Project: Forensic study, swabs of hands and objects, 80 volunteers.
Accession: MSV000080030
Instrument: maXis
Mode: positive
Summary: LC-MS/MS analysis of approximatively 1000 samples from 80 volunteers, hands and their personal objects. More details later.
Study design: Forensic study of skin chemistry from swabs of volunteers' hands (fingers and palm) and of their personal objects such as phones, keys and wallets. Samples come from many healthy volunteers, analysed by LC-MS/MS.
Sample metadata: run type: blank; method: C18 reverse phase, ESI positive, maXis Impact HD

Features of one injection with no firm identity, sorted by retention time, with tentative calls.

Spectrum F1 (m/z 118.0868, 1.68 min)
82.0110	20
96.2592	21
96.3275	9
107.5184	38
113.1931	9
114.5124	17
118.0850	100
Ion formula probably C5H12NO2+. This scan alone may not settle the call.

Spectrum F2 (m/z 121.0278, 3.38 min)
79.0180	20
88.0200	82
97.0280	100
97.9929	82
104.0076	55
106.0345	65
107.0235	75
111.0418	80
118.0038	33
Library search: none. No formula scored well. Precursor loses C2H2O to 79.0180.

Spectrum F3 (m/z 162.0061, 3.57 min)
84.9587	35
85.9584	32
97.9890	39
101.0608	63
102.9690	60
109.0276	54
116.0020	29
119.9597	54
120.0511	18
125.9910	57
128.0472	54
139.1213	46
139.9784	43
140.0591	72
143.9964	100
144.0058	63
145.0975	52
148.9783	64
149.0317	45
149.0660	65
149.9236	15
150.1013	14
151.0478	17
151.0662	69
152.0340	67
Ion formula probably C4H5ClN3O2+. Some main peaks are unassigned, so the spectrum may be mixed.

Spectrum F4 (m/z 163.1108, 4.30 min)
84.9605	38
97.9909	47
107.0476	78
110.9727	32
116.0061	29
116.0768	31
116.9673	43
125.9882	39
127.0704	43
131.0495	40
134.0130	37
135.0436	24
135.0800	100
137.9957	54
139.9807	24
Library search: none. No formula scored well. Precursor loses C2H4 to 135.0800, C4H8 to 107.0476.

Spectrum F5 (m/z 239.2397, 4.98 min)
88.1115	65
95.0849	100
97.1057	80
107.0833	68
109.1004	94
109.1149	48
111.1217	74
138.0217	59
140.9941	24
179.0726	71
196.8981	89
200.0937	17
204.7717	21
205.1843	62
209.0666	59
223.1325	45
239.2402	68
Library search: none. No formula scored well.

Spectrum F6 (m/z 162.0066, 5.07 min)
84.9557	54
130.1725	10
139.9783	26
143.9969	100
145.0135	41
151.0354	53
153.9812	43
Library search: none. No formula scored well. Precursor loses H2O to 143.9969.

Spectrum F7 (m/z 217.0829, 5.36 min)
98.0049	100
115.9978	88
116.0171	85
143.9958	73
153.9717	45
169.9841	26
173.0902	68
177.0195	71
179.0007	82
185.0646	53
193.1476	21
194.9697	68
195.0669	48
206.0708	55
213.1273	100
Composition C11H14NaO3+; not identified further. Another ion of the same compound would help confirm this. Some main peaks are unassigned, so the spectrum may be mixed.

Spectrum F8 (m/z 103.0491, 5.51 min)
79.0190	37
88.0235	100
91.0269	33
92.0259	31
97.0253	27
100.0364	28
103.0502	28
Ion formula probably C3H7N2O2+. This scan alone may not settle the call. Some main peaks are unassigned, so the spectrum may be mixed.

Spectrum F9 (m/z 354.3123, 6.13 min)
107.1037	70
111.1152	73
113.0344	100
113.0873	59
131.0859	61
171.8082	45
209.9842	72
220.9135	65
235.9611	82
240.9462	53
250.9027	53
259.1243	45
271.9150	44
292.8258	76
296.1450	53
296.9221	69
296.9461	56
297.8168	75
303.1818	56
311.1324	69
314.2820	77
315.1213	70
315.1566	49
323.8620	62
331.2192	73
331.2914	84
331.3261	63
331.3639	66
Ion formula probably C23H41NNa+. Another ion of the same compound would help confirm this. Some main peaks are unassigned, so the spectrum may be mixed.

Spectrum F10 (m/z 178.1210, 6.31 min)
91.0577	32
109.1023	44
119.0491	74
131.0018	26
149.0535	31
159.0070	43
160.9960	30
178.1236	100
Ion formula probably C11H16NO+. This scan alone may not settle the call.

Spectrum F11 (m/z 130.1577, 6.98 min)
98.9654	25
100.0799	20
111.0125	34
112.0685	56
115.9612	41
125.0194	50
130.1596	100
Ion formula probably C8H20N+. This scan alone may not settle the call. Some main peaks are unassigned, so the spectrum may be mixed.

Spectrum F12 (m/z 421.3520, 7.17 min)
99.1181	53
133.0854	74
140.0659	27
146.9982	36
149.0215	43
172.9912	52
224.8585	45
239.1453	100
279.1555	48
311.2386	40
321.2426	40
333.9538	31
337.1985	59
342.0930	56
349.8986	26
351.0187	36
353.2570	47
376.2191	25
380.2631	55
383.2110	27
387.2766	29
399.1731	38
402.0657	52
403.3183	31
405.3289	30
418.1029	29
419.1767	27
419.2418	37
Ion formula probably C23H49O6+. This scan alone may not settle the call. Some main peaks are unassigned, so the spectrum may be mixed.

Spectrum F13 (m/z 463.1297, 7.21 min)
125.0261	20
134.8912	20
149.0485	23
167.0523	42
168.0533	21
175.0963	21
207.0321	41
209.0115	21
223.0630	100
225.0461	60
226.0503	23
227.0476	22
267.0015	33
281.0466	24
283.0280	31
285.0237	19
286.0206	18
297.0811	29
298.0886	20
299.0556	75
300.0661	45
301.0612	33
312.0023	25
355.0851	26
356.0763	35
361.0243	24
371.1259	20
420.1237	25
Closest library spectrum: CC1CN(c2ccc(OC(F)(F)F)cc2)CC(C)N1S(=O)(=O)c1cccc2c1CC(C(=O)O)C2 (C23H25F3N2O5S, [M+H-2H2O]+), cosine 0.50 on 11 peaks; too weak to name it. No formula scored well. Precursor loses HNCO to 420.1237.

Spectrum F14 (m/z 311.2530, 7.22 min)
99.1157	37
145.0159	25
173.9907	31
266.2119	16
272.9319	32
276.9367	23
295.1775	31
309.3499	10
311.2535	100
Ion formula probably C17H36NaO3+. Another ion of the same compound would help confirm this.

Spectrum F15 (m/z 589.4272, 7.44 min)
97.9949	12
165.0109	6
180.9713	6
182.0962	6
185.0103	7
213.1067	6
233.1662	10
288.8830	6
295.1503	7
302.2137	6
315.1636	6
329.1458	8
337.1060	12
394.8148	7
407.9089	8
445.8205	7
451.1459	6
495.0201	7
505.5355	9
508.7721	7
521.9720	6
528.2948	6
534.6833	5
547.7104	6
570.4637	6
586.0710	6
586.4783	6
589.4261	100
Composition C30H62NaO9+; not identified further. Another ion of the same compound would help confirm this.

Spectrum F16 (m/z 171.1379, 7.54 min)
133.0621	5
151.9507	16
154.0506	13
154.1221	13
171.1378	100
Ion formula probably C10H19O2+. May be an in-source fragment.

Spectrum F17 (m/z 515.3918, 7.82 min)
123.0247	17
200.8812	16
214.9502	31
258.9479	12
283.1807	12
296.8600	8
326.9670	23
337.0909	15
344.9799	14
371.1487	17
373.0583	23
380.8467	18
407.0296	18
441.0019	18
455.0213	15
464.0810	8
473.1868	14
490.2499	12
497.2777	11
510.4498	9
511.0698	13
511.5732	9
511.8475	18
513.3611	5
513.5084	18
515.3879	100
Ion formula probably C27H56NaO7+. Another ion of the same compound would help confirm this. Some main peaks are unassigned, so the spectrum may be mixed.

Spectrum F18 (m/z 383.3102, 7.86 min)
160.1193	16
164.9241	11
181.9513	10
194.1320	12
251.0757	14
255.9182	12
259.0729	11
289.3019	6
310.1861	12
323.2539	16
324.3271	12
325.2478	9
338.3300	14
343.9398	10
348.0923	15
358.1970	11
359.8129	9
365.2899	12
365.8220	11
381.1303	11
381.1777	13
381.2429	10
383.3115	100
Ion formula probably C21H44NaO4+. Another ion of the same compound would help confirm this. Some main peaks are unassigned, so the spectrum may be mixed.

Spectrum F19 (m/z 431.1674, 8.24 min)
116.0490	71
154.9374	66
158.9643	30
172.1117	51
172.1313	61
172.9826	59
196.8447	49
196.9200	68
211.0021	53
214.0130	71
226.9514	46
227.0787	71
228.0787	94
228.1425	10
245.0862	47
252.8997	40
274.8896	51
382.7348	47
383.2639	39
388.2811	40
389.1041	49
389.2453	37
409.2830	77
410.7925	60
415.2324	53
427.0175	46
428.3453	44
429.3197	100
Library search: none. No formula scored well.
